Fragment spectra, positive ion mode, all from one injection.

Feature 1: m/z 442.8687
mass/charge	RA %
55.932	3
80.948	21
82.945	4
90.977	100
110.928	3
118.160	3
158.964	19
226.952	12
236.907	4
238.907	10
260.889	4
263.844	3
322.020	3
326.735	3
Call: Reads as inorganic or metal-containing ion. RT 8.3 min.

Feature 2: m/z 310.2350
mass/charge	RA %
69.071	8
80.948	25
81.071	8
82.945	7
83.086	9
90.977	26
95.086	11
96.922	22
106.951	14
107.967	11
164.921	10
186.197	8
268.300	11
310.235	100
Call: Ion formula C16H33NNaO3+; adduct and structure open. This ion alone may not settle the call. RT 4.8 min.

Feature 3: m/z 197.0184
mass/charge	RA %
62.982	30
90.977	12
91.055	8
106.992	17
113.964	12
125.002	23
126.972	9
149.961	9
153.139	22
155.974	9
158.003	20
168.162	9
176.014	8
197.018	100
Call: Unassigned. RT 2.8 min.

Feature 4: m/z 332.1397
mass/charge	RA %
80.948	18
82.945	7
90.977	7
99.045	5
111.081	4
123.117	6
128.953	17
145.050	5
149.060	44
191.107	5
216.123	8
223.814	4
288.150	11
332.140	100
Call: Precursor loses CO2 to 288.150. Low-mass fragments fit 123.117 C9H15+, 111.081 C7H11O+, 99.045 C5H7O2+. RT 2.9 min.

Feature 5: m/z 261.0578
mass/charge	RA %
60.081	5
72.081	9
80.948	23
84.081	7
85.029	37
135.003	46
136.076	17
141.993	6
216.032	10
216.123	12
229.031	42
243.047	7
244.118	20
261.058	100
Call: Precursor loses H2O to 243.047, CH4O to 229.031. Low-mass fragments fit 85.029 C4H5O2+. Often a marker: 85.029 (the acylcarnitine marker); isomers are possible. RT 0.3 min.

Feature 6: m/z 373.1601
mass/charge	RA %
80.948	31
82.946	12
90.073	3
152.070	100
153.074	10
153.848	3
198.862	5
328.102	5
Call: Assigned ions: 328.102 C14H18NO8+, 152.070 C8H10NO2+. C16H25N2O8+; most likely C16H21NO8 as [M+NH4]+. No structure assigned. RT 0.4 min.
Possible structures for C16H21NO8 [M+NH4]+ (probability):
CCOC(=O)C1OC(Oc2ccc(NC(C)=O)cc2)C(O)C(O)C1O (in silico): 15%
CC(=O)Nc1ccc(OC2OC(COC(C)=O)C(O)C(O)C2O)cc1: 7%
something else: 78%

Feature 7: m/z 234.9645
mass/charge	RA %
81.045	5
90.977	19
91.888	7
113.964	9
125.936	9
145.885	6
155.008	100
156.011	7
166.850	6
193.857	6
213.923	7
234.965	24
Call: Precursor loses SO3 to 155.008. RT 0.8 min.

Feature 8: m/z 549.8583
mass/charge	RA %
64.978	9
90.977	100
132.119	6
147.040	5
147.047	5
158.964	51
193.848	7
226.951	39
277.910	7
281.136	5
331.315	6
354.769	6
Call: Reads as inorganic or metal-containing ion. RT 8.3 min.

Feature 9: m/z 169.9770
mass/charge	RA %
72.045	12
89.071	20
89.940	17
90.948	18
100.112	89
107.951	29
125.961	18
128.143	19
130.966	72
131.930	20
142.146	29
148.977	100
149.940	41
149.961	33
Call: Probably not a sample metabolite as such: iron adduct ion, FeC4H6N2O2+. RT 9.7 min.

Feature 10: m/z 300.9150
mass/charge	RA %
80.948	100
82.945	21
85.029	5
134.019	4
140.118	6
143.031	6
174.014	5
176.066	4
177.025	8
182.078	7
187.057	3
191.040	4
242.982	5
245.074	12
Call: Reads as inorganic or metal-containing ion. This scan alone may not settle the call. RT 0.2 min.

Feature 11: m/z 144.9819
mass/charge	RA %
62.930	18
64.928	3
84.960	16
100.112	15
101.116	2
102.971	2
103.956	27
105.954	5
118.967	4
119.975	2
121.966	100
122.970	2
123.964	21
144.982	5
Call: Reads as inorganic or metal-containing ion. RT 8.7 min.

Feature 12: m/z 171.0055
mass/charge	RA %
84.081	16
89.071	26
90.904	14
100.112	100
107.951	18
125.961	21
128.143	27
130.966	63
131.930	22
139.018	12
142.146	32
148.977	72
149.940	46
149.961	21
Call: Reads as inorganic or metal-containing ion. RT 1.6 min.

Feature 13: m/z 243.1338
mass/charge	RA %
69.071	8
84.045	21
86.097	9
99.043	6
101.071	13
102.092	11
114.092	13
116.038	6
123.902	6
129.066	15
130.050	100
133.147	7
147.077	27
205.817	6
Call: Precursor loses C5H7NO3 to 114.092. Fragment formulas: 147.077 C5H11N2O3+, 130.050 C5H8NO3+, 129.066 C5H9N2O2+, 114.092 C6H12NO+, 101.071 C4H9N2O+, 84.045 C4H6NO+. C11H19N2O4+; most likely C11H18N2O4 as [M+H]+. No structure assigned. Likely class: Carboxylic acids and derivatives. RT 2.1 min.

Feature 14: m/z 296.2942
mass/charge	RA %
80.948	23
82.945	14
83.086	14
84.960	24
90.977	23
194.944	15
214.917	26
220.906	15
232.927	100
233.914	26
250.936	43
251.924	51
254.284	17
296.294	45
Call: Precursor loses C2H2O to 254.284. Ion formula probably C19H38NO+. The call may need more than this one scan. Much of the strong signal is not assigned to this ion. RT 8.4 min.

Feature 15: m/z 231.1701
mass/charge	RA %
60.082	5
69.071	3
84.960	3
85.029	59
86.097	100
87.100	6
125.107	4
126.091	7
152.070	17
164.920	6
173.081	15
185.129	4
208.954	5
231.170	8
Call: Assigned ions: 126.091 C7H12NO+, 86.097 C5H12N+, 85.029 C4H5O2+, 60.082 C3H10N+. C11H23N2O3+; most likely C11H22N2O3 as [M+H]+. No structure assigned. Likely class: Carboxylic acids and derivatives. RT 0.7 min.
Possible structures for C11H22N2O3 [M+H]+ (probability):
H-Ile-Val-OH, CCC(C)C(N)C(=O)NC(C(=O)O)C(C)C: 11%
Leucylvaline, CC(C)CC(N)C(=O)NC(C(=O)O)C(C)C: 5%
something else: 84%

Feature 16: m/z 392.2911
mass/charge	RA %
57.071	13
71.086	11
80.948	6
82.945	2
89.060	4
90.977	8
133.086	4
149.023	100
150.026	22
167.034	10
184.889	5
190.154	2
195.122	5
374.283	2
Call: Ranked ion formulas (unconfirmed): C20H43NO4P+, score 0.20. RT 6.7 min.

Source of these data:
Species: Homo sapiens
Acquired on: Q Exactive
Material: blood plasma
Data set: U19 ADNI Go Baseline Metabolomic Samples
